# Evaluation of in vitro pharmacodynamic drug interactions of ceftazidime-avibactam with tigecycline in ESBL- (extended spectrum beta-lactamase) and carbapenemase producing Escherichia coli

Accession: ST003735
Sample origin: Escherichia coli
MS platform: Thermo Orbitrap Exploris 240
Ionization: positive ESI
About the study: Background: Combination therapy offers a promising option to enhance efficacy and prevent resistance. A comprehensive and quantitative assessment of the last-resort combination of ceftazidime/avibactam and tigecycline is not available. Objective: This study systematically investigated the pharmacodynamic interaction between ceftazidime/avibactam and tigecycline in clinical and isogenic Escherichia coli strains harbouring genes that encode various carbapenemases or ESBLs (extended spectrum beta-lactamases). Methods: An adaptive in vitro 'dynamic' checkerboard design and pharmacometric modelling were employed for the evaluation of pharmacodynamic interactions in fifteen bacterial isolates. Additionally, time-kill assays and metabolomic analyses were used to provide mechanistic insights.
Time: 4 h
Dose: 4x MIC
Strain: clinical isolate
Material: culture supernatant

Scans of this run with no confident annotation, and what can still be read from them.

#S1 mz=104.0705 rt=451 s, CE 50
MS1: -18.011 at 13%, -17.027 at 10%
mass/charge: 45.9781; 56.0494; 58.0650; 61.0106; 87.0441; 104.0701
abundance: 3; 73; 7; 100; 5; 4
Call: Ion C4H10NO2+, likely [M+H]+ of C4H9NO2; structure open. Much of the strong signal is not assigned to this ion.

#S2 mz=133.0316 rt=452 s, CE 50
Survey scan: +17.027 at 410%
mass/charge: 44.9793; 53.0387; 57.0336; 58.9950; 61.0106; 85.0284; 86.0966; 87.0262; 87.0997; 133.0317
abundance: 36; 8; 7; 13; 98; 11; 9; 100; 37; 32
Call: Ion C5H9O2S+, likely [M+H]+ of C5H8O2S; structure open. Confidence 0.73.
Ranked candidates for C5H8O2S [M+H]+: 19% 3-methylsulfanyloxolan-2-one, CSC1CCOC1=O | 81% none of these
Fragment ions: 133.0317 C5H9O2S+ (precursor) | 87.0262 C4H7S+ (loss of CH2O2) | 85.0284 C4H5O2+ (loss of CH4S) | 61.0106 C2H5S+ (loss of C3H4O2) | 58.9950 C2H3S+ (loss of C3H6O2) | 57.0336 C3H5O+ (loss of C2H4OS) | 53.0387 C4H5+ (loss of CH4O2S) | 44.9793 CHS+ (loss of C4H8O2)

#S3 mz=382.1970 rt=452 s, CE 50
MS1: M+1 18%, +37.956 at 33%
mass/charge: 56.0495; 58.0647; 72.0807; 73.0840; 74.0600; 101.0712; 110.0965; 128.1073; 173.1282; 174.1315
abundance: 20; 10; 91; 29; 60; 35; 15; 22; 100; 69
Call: Tentatively Thr-Val-Tyr, CC(C)C(NC(=O)C(N)C(C)O)C(=O)NC(Cc1ccc(O)cc1)C(=O)O or a related isomer (C18H27N3O6, [M+H]+). Confidence 0.52.
Ranked candidates for C18H27N3O6 [M+H]+: 52% Thr-Val-Tyr, CC(C)C(NC(=O)C(N)C(C)O)C(=O)NC(Cc1ccc(O)cc1)C(=O)O | 4% Val-Thr-Tyr, CC(C)C(N)C(=O)NC(C(=O)NC(Cc1ccc(O)cc1)C(=O)O)C(C)O | 44% none of these
Fragment ions: 173.1282 C8H17N2O2+ | 128.1073 C7H14NO+ | 110.0965 C7H12N+ | 101.0712 C4H9N2O+ | 74.0600 C3H8NO+ | 72.0807 C4H10N+ | 58.0647 C3H8N+ | 56.0495 C3H6N+

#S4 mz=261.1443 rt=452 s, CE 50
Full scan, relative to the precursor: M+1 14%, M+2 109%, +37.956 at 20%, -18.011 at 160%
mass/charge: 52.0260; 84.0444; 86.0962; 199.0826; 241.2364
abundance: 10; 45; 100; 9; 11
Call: Tentatively Glu-Leu, CC(C)CC(NC(=O)C(N)CCC(=O)O)C(=O)O or a related isomer (C11H20N2O5, [M+H]+). Confidence 0.51.
Ranked candidates for C11H20N2O5 [M+H]+: 28% gamma-Glu-Ile, CCC(C)C(NC(=O)CCC(N)C(=O)O)C(=O)O | 11% gamma-Glutamylleucine, CC(C)CC(NC(=O)CCC(N)C(=O)O)C(=O)O | 4% Glu-Leu, CC(C)CC(NC(=O)C(N)CCC(=O)O)C(=O)O | 4% Leu-Glu, CC(C)CC(N)C(=O)NC(CCC(=O)O)C(=O)O | 53% none of these
Fragment ions: 86.0962 C5H12N+ (loss of C6H9NO5) | 84.0444 C4H6NO+ (loss of C7H15NO4)

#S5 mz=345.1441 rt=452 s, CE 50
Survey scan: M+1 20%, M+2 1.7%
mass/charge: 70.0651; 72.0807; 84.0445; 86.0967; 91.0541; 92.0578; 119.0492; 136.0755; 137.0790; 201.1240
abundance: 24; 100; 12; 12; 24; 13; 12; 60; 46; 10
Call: Tentatively Tyr-Tyr, NC(Cc1ccc(O)cc1)C(=O)NC(Cc1ccc(O)cc1)C(=O)O or a related isomer (C18H20N2O5, [M+H]+). Class: Carboxylic acids and derivatives. Confidence 0.70.
Ranked candidates for C18H20N2O5 [M+H]+: 35% Tyr-Tyr, NC(Cc1ccc(O)cc1)C(=O)NC(Cc1ccc(O)cc1)C(=O)O | 65% none of these
Fragment ions: 136.0755 C8H10NO+ | 119.0492 C8H7O+ | 91.0541 C7H7+ | 86.0967 C5H12N+ | 84.0445 C4H6NO+ | 72.0807 C4H10N+ | 70.0651 C4H8N+

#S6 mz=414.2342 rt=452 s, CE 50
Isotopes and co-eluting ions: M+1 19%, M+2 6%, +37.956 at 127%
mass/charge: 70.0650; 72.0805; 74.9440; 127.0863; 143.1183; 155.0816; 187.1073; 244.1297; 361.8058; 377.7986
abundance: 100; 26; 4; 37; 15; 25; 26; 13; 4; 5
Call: Tentatively CC(N)C(=O)NC(C(=O)NCC(=O)N1CCCC1C(=O)NC(C)C(=O)O)C(C)C or a related isomer (C18H31N5O6, [M+H]+). Confidence 0.51.
Ranked candidates for C18H31N5O6 [M+H]+: 39% CC(N)C(=O)NC(C(=O)NCC(=O)N1CCCC1C(=O)NC(C)C(=O)O)C(C)C | 3% CC(NC(=O)C1CCCN1C(=O)CNC(=O)C(C)NC(=O)C(N)C(C)C)C(=O)O (in silico) | 58% none of these
Fragment ions: 244.1297 C10H18N3O4+ (loss of C8H14N2O2) | 187.1073 C8H15N2O3+ | 155.0816 C7H11N2O2+ | 143.1183 C7H15N2O+ | 127.0863 C6H11N2O+ | 72.0805 C4H10N+ | 70.0650 C4H8N+

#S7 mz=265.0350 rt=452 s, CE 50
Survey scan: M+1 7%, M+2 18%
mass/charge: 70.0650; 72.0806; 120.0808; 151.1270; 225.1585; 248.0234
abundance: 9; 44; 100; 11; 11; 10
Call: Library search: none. No confident formula.

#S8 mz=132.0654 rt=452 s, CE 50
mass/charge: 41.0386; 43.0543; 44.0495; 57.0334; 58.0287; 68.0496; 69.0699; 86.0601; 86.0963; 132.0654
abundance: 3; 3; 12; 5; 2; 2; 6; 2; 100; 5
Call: Composition C5H10NO3+; not identified further. Much of the strong signal is not assigned to this ion. The spectrum may be mixed.

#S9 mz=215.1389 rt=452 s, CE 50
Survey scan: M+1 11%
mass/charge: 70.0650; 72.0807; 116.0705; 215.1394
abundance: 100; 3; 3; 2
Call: Likely H-Pro-Val-OH, CC(C)C(NC(=O)C1CCCN1)C(=O)O or a close isomer (C10H18N2O3, [M+H]+). Confidence 0.78.
Ranked candidates for C10H18N2O3 [M+H]+: 78% H-Pro-Val-OH, CC(C)C(NC(=O)C1CCCN1)C(=O)O | 22% none of these
Fragment ions: 215.1394 C10H19N2O3+ (precursor) | 70.0650 C4H8N+ (loss of C6H11NO3)

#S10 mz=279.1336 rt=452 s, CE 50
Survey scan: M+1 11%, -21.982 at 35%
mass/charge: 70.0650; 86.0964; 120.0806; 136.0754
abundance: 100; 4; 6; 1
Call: Tentative composition C14H19N2O4+. Confidence 0.82.
Ranked candidates for C14H18N2O4 [M+H]+: 44% prolyltyrosine, O=C(O)C(Cc1ccc(O)cc1)NC(=O)C1CCCN1 | 56% none of these
Fragment ions: 120.0806 C8H10N+ (loss of C6H9NO4) | 86.0964 C5H12N+ (loss of C9H7NO4) | 70.0650 C4H8N+

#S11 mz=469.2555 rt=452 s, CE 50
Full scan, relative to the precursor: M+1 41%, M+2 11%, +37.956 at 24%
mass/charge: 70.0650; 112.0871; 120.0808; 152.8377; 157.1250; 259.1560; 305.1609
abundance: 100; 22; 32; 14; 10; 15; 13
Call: Tentatively Arg-Phe-Phe, NC(N)=NCCCC(N)C(=O)NC(Cc1ccccc1)C(=O)NC(Cc1ccccc1)C(=O)O or a related isomer (C24H32N6O4, [M+H]+). Class: Polypeptides. Confidence 0.67.
Ranked candidates for C24H32N6O4 [M+H]+: 67% Arg-Phe-Phe, NC(N)=NCCCC(N)C(=O)NC(Cc1ccccc1)C(=O)NC(Cc1ccccc1)C(=O)O | 33% none of these
Fragment ions: 305.1609 C15H21N4O3+ (loss of C9H12N2O) | 259.1560 C14H19N4O+ | 120.0808 C8H10N+ | 112.0871 C5H10N3+ | 70.0650 C4H8N+

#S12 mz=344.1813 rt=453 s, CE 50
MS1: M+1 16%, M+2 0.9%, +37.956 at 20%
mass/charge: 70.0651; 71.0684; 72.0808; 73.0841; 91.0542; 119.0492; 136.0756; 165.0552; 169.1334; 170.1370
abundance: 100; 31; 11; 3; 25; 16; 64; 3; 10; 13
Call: Tentatively Pro-Val-Glu, CC(C)C(NC(=O)C1CCCN1)C(=O)NC(CCC(=O)O)C(=O)O or a related isomer (C15H25N3O6, [M+H]+). Confidence 0.51.
Ranked candidates for C15H25N3O6 [M+H]+: 34% Pro-Val-Glu, CC(C)C(NC(=O)C1CCCN1)C(=O)NC(CCC(=O)O)C(=O)O | 66% none of these
Fragment ions: 169.1334 C9H17N2O+ (loss of C6H9NO5) | 136.0756 C8H10NO+ | 119.0492 C8H7O+ | 91.0542 C7H7+ | 72.0808 C4H10N+ | 70.0651 C4H8N+

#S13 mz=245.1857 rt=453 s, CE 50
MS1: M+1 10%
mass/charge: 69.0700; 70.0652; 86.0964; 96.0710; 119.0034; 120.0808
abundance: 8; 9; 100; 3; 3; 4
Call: Tentatively H-Leu-Ile-OH, CCC(C)C(NC(=O)C(N)CC(C)C)C(=O)O or a related isomer (C12H24N2O3, [M+H]+). Class: Carboxylic acids and derivatives. Confidence 0.58.
Fragment ions: 120.0808 C8H10N+ (loss of C4H15NO3) | 86.0964 C5H12N+ (loss of C7H13NO3) | 70.0652 C4H8N+ (loss of C8H17NO3) | 69.0700 C5H9+ (loss of C7H16N2O3)

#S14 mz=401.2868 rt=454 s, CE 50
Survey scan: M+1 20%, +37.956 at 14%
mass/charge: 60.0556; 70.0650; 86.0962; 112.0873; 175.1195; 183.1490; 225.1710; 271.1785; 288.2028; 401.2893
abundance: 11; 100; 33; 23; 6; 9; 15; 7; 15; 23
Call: Tentatively Arg-Ile-Ile, CCC(C)C(NC(=O)C(NC(=O)C(N)CCCN=C(N)N)C(C)CC)C(=O)O or a related isomer (C18H36N6O4, [M+H]+). Confidence 0.52.
Ranked candidates for C18H36N6O4 [M+H]+: 11% Arg-Ile-Ile, CCC(C)C(NC(=O)C(NC(=O)C(N)CCCN=C(N)N)C(C)CC)C(=O)O | 5% Arg-Leu-Leu, CC(C)CC(NC(=O)C(CC(C)C)NC(=O)C(N)CCCN=C(N)N)C(=O)O | 4% Arg-Leu-Ile, CCC(C)C(NC(=O)C(CC(C)C)NC(=O)C(N)CCCN=C(N)N)C(=O)O | 80% none of these
Fragment ions: 401.2893 C18H37N6O4+ (precursor) | 288.2028 C12H26N5O3+ (loss of C6H11NO) | 225.1710 C11H21N4O+ (loss of C7H16N2O3) | 183.1490 C10H19N2O+ | 175.1195 C6H15N4O2+ | 112.0873 C5H10N3+ | 86.0962 C5H12N+ | 70.0650 C4H8N+

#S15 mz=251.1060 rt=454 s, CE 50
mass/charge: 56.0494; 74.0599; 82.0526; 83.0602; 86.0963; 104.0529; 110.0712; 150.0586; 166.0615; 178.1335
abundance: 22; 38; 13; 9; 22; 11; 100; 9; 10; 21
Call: Tentative composition C9H19N2O4S+. The spectrum may be mixed.
